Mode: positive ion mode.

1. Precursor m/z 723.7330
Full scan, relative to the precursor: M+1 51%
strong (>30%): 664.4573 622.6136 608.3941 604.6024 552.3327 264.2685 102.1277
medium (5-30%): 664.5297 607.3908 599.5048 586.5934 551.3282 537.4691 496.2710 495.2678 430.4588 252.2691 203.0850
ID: Formula candidates: C46H95N2O3+ (36% of fragment height). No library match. Elutes at 530 s. Energy setting: 21.

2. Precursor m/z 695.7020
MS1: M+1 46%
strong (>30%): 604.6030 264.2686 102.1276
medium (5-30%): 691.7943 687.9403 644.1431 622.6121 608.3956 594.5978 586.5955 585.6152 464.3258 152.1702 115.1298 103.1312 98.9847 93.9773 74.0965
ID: Formula candidates: C44H91N2O3+ (35% of fragment height). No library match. Elutes at 531 s. Energy setting: 21.

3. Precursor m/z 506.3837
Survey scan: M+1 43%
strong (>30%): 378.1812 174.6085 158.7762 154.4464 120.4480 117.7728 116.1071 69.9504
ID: Ion formula probably C30H52NO5+. Much of the strong signal is not assigned to this ion. Elutes at 527 s. Energy setting: 21.

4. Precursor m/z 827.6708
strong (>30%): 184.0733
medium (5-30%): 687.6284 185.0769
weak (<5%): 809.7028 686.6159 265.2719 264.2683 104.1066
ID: Likely the lipid PC O-40:3 (C48H92NO7P, [M+H]+). The selected precursor is its M+1 isotope peak. The spectrum may be mixed. Elutes at 529 s. Energy setting: 21.

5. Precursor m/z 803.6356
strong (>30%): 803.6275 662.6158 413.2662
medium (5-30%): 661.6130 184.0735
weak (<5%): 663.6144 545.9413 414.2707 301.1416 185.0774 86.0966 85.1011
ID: The ion is C45H89NO8P+. Class: Glycerophospholipids. The selected precursor is its M+1 isotope peak. The spectrum may be mixed. Elutes at 528 s. Energy setting: 21.

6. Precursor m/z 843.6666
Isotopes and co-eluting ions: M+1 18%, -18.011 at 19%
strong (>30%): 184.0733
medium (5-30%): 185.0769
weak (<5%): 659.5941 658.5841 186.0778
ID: Likely the lipid PC 40:2 (C48H92NO8P, [M+H]+). The selected precursor is its M+1 isotope peak. Elutes at 529 s. Energy setting: 21.

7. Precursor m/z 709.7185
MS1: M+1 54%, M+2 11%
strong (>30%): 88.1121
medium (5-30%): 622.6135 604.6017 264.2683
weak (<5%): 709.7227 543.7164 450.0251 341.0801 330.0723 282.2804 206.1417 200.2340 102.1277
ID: Formula candidates: C45H93N2O3+ (57% of fragment height). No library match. Elutes at 531 s. Energy setting: 21.

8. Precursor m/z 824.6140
strong (>30%): 184.0732
medium (5-30%): 781.5728 [C43H83NaO8P+] 683.5944 [C43H80NaO4+] 661.6120 164.0084 [C2H8NNaO4P+]
weak (<5%): 765.5929 739.9127 641.6023 404.4776 383.3031 191.0089 120.9661
ID: Ion formula probably C45H88NNaO8P+. Class: Glycerophospholipids. The spectrum may be mixed. Elutes at 530 s. Energy setting: 21.

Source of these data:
Organism: Homo sapiens; human cytomegalovirus
Acquired on: Thermo Orbitrap Exploris 240
Run details: material: cultured primary fibroblast cells; time: 72 hours post infection; dose: 100 ug/mL; strain: primary human foreskin fibroblasts (HFF); method: positive mode, reversed phase C18; treatment: HCMV infection with phosphonoacetic acid
Project: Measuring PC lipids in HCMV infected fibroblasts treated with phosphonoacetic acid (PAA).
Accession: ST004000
